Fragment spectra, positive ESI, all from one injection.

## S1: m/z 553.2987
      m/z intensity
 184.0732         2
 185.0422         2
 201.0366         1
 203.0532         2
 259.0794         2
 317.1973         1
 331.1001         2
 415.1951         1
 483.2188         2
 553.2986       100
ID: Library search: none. Formula: undetermined. Energy setting: 27.5.

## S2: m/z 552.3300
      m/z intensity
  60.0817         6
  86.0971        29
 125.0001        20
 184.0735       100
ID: Tentatively the lipid PC 18:1;O (C26H50NO9P, [M+H]+). Confidence 0.73. Energy setting: 27.5.
Assigned peaks: 184.0735 C5H15NO4P+ | 125.0001 C2H6O4P+ | 86.0971 C5H12N+ | 60.0817 C3H10N+

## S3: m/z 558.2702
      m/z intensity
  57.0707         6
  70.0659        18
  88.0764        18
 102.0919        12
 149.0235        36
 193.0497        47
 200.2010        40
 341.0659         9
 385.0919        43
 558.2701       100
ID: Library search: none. Ranked ion formulas (unconfirmed): C30H40NO9+, score 0.74. If C30H40NO9+: fragments: 385.0919 C20H17O8+, 341.0659 C18H13O7+, 200.2010 C12H26NO+, 193.0497 C10H9O4+, 149.0235 C8H5O3+, 57.0707 C4H9+. Energy setting: 27.5.

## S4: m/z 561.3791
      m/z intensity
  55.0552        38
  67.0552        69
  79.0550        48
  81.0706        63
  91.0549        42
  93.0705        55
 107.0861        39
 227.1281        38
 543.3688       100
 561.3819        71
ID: Ion C33H53O7+, likely [M+H]+ of C33H52O7; structure open. Confidence 0.74. Energy setting: 27.5.
Assigned peaks: 561.3819 C33H53O7+ precursor | 543.3688 C33H51O6+ (H2O lost) | 227.1281 C12H19O4+ | 107.0861 C8H11+ | 93.0705 C7H9+ | 91.0549 C7H7+ | 81.0706 C6H9+ | 79.0550 C6H7+ | 67.0552 C5H7+ | 55.0552 C4H7+

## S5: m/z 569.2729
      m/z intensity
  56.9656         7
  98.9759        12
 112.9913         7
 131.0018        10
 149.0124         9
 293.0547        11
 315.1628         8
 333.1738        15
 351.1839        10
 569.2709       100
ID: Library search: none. Formula: undetermined. Energy setting: 27.5.

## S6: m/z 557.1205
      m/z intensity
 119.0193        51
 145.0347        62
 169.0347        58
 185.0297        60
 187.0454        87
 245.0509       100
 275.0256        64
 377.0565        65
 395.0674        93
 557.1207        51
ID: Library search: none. Formula: undetermined. Neutral losses: C6H10O5 to 395.0674, C6H12O6 to 377.0565. Energy setting: 27.5.

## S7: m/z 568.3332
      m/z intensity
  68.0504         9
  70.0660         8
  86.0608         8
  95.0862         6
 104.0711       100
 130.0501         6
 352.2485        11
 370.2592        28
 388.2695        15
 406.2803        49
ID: Ion C26H50NO12+, likely [M+H]+ of C26H49NO12; structure open. Class: Fatty Acyls. Confidence 0.76. Energy setting: 27.5.
Assigned peaks: 406.2803 C20H40NO7+ | 388.2695 C20H38NO6+ | 370.2592 C20H36NO5+ | 130.0501 C5H8NO3+ | 104.0711 C4H10NO2+ | 95.0862 C7H11+ | 86.0608 C4H8NO+ | 70.0660 C4H8N+ | 68.0504 C4H6N+

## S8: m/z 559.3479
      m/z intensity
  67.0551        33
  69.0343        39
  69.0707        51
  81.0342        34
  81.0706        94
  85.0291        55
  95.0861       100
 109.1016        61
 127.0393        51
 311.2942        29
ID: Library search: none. Ranked ion formulas (unconfirmed): C29H51O10+, score 0.69. If right, neutral C29H50O10, [M+H]+. If C29H51O10+: fragments: 311.2942 C20H39O2+, 127.0393 C6H7O3+, 109.1016 C8H13+, 95.0861 C7H11+, 85.0291 C4H5O2+, 81.0706 C6H9+, 81.0342 C5H5O+, 69.0707 C5H9+, 69.0343 C4H5O+, 67.0551 C5H7+. Energy setting: 27.5.

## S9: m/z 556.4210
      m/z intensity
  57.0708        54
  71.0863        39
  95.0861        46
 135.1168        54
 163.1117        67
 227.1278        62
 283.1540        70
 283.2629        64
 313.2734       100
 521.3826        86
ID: Ion C31H58NO7+, likely [M+NH4]+ of C31H54O7; structure open. Class: Glycerolipids. Confidence 0.95. Energy setting: 27.5.
Assigned peaks: 283.2629 C18H35O2+ | 283.1540 C15H23O5+ | 227.1278 C12H19O4+ | 163.1117 C11H15O+ | 135.1168 C10H15+ | 95.0861 C7H11+ | 71.0863 C5H11+ | 57.0708 C4H9+

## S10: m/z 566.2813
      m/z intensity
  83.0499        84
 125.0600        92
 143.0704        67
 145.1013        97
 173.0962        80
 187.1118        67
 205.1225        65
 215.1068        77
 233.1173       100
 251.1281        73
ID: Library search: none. Ranked ion formulas (unconfirmed): C25H44NO13+, score 0.88. If C25H44NO13+: assigned ions: 251.1281 C14H19O4+, 233.1173 C14H17O3+, 215.1068 C14H15O2+, 205.1225 C13H17O2+, 187.1118 C13H15O+, 173.0962 C12H13O+, 145.1013 C11H13+, 143.0704 C7H11O3+, 125.0600 C7H9O2+, 83.0499 C5H7O+. Energy setting: 27.5.

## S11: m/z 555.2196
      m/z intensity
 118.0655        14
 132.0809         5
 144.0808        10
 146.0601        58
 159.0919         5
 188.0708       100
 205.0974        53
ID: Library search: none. Ranked ion formulas (unconfirmed): C25H35N2O12+, score 0.24. Fragments with one fitting formula: 144.0808 C10H10N+, 118.0655 C8H8N+. Energy setting: 27.5.

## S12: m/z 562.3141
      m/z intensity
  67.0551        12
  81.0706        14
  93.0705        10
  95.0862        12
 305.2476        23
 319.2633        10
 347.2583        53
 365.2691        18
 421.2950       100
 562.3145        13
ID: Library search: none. Ranked ion formulas (unconfirmed): C27H49NO9P+, score 0.48. Neutral losses: C2H8NO4P to 421.2950. Fragments with one fitting formula: 95.0862 C7H11+, 93.0705 C7H9+, 81.0706 C6H9+. Energy setting: 27.5.

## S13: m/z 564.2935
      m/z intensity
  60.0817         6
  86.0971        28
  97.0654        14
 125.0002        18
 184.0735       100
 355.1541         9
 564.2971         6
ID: Ion formula probably C26H47NO10P+. Confidence 0.63. Energy setting: 27.5.
Assigned peaks: 564.2971 C26H47NO10P+ precursor | 184.0735 C5H15NO4P+ | 125.0002 C2H6O4P+ | 97.0654 C6H9O+ | 86.0971 C5H12N+ | 60.0817 C3H10N+

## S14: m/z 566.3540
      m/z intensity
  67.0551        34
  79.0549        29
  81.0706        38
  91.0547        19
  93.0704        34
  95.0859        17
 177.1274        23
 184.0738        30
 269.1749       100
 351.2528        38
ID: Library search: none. Ranked ion formulas (unconfirmed): C27H52NO11+, score 0.54. If C27H52NO11+: assigned ions: 269.1749 C15H25O4+, 177.1274 C12H17O+, 95.0859 C7H11+, 93.0704 C7H9+, 91.0547 C7H7+, 81.0706 C6H9+, 79.0549 C6H7+, 67.0551 C5H7+. Energy setting: 27.5.

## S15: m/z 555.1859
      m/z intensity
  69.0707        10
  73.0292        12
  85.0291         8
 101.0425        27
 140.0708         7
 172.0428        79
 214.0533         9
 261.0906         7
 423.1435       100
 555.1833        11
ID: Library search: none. Formula: undetermined. Neutral losses: C5H8O4 to 423.1435. Fragments with one fitting formula: 140.0708 C7H10NO2+, 85.0291 C4H5O2+. Energy setting: 27.5.

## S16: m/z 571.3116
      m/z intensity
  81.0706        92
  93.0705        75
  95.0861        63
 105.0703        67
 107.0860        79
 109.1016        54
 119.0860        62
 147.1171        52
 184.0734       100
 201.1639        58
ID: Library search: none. Formula: undetermined. Fragments with one fitting formula: 147.1171 C11H15+, 119.0860 C9H11+, 109.1016 C8H13+, 107.0860 C8H11+, 105.0703 C8H9+, 95.0861 C7H11+, 93.0705 C7H9+, 81.0706 C6H9+. Energy setting: 27.5.

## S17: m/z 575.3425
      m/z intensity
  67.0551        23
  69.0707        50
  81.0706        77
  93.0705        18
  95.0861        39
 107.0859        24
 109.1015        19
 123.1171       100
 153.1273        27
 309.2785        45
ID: Ion C29H51O11+, likely [M+H]+ of C29H50O11; structure open. Class: Prenol lipids. Confidence 0.84. Energy setting: 27.5.
Assigned peaks: 309.2785 C20H37O2+ | 153.1273 C10H17O+ | 123.1171 C9H15+ | 109.1015 C8H13+ | 107.0859 C8H11+ | 95.0861 C7H11+ | 93.0705 C7H9+ | 81.0706 C6H9+ | 69.0707 C5H9+ | 67.0551 C5H7+

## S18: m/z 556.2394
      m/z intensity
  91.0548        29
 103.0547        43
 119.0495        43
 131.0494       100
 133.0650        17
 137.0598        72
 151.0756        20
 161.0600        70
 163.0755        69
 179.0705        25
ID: [M+NH4]+ of C26H34O12; a weak lead is COc1cc(C(OC2OC(CO)C(O)C(O)C2O)C(CO)Oc2ccc(C=CCO)cc2OC)ccc1O or something close to it. Confidence 0.53. Energy setting: 27.5.
Assigned peaks: 179.0705 C10H11O3+ | 163.0755 C10H11O2+ | 161.0600 C10H9O2+ | 151.0756 C9H11O2+ | 137.0598 C8H9O2+ | 133.0650 C9H9O+ | 131.0494 C9H7O+ | 119.0495 C8H7O+ | 103.0547 C8H7+ | 91.0548 C7H7+
Candidates for C26H34O12 [M+NH4]+, with the chance of each: Citrusin A, COc1cc(C=CCO)ccc1OC(CO)C(O)c1ccc(OC2OC(CO)C(O)C(O)C2O)c(OC)c1: 30% | COc1ccc(C(OC2OC(CO)C(O)C(O)C2O)C(CO)Oc2ccc(C=CCO)cc2OC)cc1O: 13% | COc1cc(C(OC2OC(CO)C(O)C(O)C2O)C(CO)Oc2ccc(C=CCO)cc2OC)ccc1O: 11% | COc1cc(C(O)C(CO)Oc2ccc(C=CCOC3OC(CO)C(O)C(O)C3O)cc2OC)ccc1O: 7% | COc1cc(C(O)C(COC2OC(CO)C(O)C(O)C2O)Oc2ccc(C=CCO)cc2OC)ccc1O: 7% | something else: 32%

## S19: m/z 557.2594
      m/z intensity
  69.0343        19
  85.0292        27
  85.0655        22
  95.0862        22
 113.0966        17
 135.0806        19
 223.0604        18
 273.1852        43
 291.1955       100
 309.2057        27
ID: Ion formula probably C27H41O12+. Confidence 0.88. Energy setting: 27.5.
Assigned peaks: 309.2057 C18H29O4+ | 291.1955 C18H27O3+ | 273.1852 C18H25O2+ | 223.0604 C11H11O5+ | 135.0806 C9H11O+ | 113.0966 C7H13O+ | 95.0862 C7H11+ | 85.0655 C5H9O+ | 85.0292 C4H5O2+ | 69.0343 C4H5O+

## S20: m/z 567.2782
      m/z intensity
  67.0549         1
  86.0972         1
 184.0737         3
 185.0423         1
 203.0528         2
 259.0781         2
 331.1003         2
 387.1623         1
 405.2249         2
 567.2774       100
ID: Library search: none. Formula: undetermined. Neutral losses: C6H10O5 to 405.2249. Fragments with one fitting formula: 86.0972 C5H12N+, 67.0549 C5H7+. Energy setting: 27.5.

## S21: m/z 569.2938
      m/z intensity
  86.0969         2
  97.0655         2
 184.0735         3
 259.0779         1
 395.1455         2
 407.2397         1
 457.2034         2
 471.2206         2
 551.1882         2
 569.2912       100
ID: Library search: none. Formula: undetermined. Fragments with one fitting formula: 97.0655 C6H9O+, 86.0969 C5H12N+. Energy setting: 27.5.

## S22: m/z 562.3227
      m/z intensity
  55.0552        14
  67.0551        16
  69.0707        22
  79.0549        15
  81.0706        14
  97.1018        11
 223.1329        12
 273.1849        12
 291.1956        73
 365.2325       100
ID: Ion C27H48NO11+, likely [M+NH4]+ of C27H44O11; structure open. Confidence 0.87. Energy setting: 27.5.
Assigned peaks: 365.2325 C21H33O5+ | 291.1956 C18H27O3+ | 273.1849 C18H25O2+ | 223.1329 C13H19O3+ | 97.1018 C7H13+ | 81.0706 C6H9+ | 79.0549 C6H7+ | 69.0707 C5H9+ | 67.0551 C5H7+ | 55.0552 C4H7+

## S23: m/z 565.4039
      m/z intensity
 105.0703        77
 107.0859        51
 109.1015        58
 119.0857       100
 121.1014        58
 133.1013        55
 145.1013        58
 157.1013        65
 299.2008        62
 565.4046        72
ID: [M+H]+ of C40H52O2; a weak lead is CC(C#CC1=C(C)CC(O)CC1(C)C)=CC=CC(C)=CC=CC=C(C)C=CC=C(C)C#CC1C(C)=CC(O)CC1(C)C or something close to it. Confidence 0.51. Energy setting: 27.5.
Assigned peaks: 565.4046 C40H53O2+ precursor | 299.2008 C20H27O2+ | 157.1013 C12H13+ | 145.1013 C11H13+ | 133.1013 C10H13+ | 121.1014 C9H13+ | 119.0857 C9H11+ | 109.1015 C8H13+ | 107.0859 C8H11+ | 105.0703 C8H9+
Candidates, with the chance of each: violaxanthin, CC(C=CC=C(C)C=CC12OC1(C)CC(O)CC2(C)C)=CC=CC=C(C)C=CC=C(C)C=CC12OC1(C)CC(O)CC2(C)C as [M+H-2H2O]+: 5% | CC(C#CC1=C(C)CC(O)CC1(C)C)=CC=CC(C)=CC=CC=C(C)C=CC=C(C)C#CC1C(C)=CC(O)CC1(C)C as [M+H]+: 5% | something else: 90%

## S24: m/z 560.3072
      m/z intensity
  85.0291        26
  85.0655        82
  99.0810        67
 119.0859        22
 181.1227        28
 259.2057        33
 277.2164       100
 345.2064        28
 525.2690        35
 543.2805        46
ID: Ion formula probably C27H46NO11+. Confidence 0.88. Energy setting: 27.5.
Assigned peaks: 543.2805 C27H43O11+ (NH3 lost) | 525.2690 C27H41O10+ (H2O + NH3 lost) | 277.2164 C18H29O2+ | 259.2057 C18H27O+ | 181.1227 C11H17O2+ | 119.0859 C9H11+ | 99.0810 C6H11O+ | 85.0655 C5H9O+ | 85.0291 C4H5O2+

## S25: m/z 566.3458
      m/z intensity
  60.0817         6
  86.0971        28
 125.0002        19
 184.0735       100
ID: Tentatively the lipid PC 19:1;O (C27H52NO9P, [M+H]+). Confidence 0.88. Energy setting: 27.5.
Assigned peaks: 184.0735 C5H15NO4P+ | 125.0002 C2H6O4P+ | 86.0971 C5H12N+ | 60.0817 C3H10N+

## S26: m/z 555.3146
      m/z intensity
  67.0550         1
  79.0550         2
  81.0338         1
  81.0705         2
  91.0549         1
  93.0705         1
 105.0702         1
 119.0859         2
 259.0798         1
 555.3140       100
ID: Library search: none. Ranked ion formulas (unconfirmed): C27H48NaO10+, score 0.26. Fragments with one fitting formula: 119.0859 C9H11+, 105.0702 C8H9+, 93.0705 C7H9+, 91.0549 C7H7+, 81.0705 C6H9+, 81.0338 C5H5O+, 79.0550 C6H7+, 67.0550 C5H7+. Often a marker: 91.0549 (benzyl or tropylium); isomers are possible. Energy setting: 27.5.

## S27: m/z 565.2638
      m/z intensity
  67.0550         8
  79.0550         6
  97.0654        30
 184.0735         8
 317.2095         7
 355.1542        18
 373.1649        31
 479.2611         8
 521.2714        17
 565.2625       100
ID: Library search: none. Formula: undetermined. Fragments with one fitting formula: 97.0654 C6H9O+. Energy setting: 27.5.

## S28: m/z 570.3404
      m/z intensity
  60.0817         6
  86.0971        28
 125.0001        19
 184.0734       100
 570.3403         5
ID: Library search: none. Ranked ion formulas (unconfirmed): C26H53NO10P+, score 0.62; C31H49NNaO7+, score 0.38. If right, neutral C26H52NO10P, [M+H]+. If C26H53NO10P+: fragment formulas: 184.0734 C5H15NO4P+, 125.0001 C2H6O4P+, 86.0971 C5H12N+, 60.0817 C3H10N+. Energy setting: 27.5.

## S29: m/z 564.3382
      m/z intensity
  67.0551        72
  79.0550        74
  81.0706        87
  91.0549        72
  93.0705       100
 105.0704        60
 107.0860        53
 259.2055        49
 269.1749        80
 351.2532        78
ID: Ion C27H50NO11+, likely [M+NH4]+ of C27H46O11; structure open. Confidence 0.81. Energy setting: 27.5.
Assigned peaks: 351.2532 C21H35O4+ | 269.1749 C15H25O4+ | 259.2055 C18H27O+ | 107.0860 C8H11+ | 105.0704 C8H9+ | 93.0705 C7H9+ | 91.0549 C7H7+ | 81.0706 C6H9+ | 79.0550 C6H7+ | 67.0551 C5H7+

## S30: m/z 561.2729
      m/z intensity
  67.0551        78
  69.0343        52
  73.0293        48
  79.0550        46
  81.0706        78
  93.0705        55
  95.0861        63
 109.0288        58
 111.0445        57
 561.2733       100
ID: Ion formula probably C27H45O10S+. Confidence 0.76. Energy setting: 27.5.
Assigned peaks: 561.2733 C27H45O10S+ precursor | 111.0445 C6H7O2+ | 109.0288 C6H5O2+ | 95.0861 C7H11+ | 93.0705 C7H9+ | 81.0706 C6H9+ | 79.0550 C6H7+ | 73.0293 C3H5O2+ | 69.0343 C4H5O+ | 67.0551 C5H7+

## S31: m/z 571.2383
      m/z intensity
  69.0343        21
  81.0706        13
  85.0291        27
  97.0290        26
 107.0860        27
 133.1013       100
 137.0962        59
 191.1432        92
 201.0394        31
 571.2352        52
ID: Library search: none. Ranked ion formulas (unconfirmed): C27H39O13+, score 0.87. If right, neutral C27H38O13, [M+H]+. If C27H39O13+: main product ions: 201.0394 C8H9O6+, 191.1432 C13H19O+, 137.0962 C9H13O+, 133.1013 C10H13+, 107.0860 C8H11+, 97.0290 C5H5O2+, 85.0291 C4H5O2+, 81.0706 C6H9+, 69.0343 C4H5O+. Energy setting: 27.5.

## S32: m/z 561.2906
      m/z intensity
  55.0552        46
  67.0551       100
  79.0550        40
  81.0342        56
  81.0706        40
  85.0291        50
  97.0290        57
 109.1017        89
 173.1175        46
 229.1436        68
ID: Ion formula probably C27H45O12+. Confidence 0.78. Energy setting: 27.5.
Assigned peaks: 229.1436 C12H21O4+ | 173.1175 C9H17O3+ | 109.1017 C8H13+ | 97.0290 C5H5O2+ | 85.0291 C4H5O2+ | 81.0706 C6H9+ | 81.0342 C5H5O+ | 79.0550 C6H7+ | 67.0551 C5H7+ | 55.0552 C4H7+

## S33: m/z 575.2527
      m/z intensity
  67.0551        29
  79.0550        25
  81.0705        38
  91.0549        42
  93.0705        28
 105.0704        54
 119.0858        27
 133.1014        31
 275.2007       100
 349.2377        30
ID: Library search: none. Ranked ion formulas (unconfirmed): C27H43O11S+, score 0.59. If right, neutral C27H42O11S, [M+H]+. If C27H43O11S+: assigned ions: 349.2377 C21H33O4+, 275.2007 C18H27O2+, 133.1014 C10H13+, 119.0858 C9H11+, 105.0704 C8H9+, 93.0705 C7H9+, 91.0549 C7H7+, 81.0705 C6H9+, 79.0550 C6H7+, 67.0551 C5H7+. Energy setting: 27.5.

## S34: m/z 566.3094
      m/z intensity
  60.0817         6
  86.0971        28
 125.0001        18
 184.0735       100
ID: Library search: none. Ranked ion formulas (unconfirmed): C26H49NO10P+, score 0.56; C31H45NNaO7+, score 0.37. If C26H49NO10P+: fragments: 184.0735 C5H15NO4P+, 125.0001 C2H6O4P+, 86.0971 C5H12N+, 60.0817 C3H10N+. Energy setting: 27.5.

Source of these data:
Source given for the study: Calystegia hederacea
Acquired on: Q Exactive
Dataset: Reference metabolome of Calystegia hederacea, several tissues, redundant spectra removed
